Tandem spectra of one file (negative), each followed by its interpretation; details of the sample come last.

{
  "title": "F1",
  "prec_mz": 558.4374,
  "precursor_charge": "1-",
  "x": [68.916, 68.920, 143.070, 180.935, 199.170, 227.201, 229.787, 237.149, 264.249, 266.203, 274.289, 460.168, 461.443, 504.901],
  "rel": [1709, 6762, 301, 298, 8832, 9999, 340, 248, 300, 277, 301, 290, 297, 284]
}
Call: Best ion formula, uncertain: C31H60NO7-. A better scan would help confirm this. It comes off at 574 s. CE 21.5.
Peak formulas, by exact mass: m/z 199.170 C12H23O2-; m/z 227.201 C14H27O2-

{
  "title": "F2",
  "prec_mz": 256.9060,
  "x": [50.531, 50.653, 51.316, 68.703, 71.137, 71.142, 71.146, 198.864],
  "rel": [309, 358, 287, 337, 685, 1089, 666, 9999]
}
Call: Reads as inorganic or metal-containing ion. A better scan would help confirm this. It comes off at 588 s. CE 21.5.

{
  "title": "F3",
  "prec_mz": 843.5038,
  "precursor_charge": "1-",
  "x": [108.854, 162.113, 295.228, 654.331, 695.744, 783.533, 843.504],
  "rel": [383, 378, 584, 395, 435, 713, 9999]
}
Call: Best ion formula, uncertain: C44H76O13P-. A better scan would help confirm this. It comes off at 595 s. CE 21.5.

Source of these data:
Species: Solanum lycopersicum
Instrument: Thermo Q Exactive Plus Orbitrap
Material: roots
Method: C30 reversed phase, negative mode
Extract: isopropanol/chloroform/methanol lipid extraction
Strain: Moneymaker
Treatment: control (no waterlogging)
This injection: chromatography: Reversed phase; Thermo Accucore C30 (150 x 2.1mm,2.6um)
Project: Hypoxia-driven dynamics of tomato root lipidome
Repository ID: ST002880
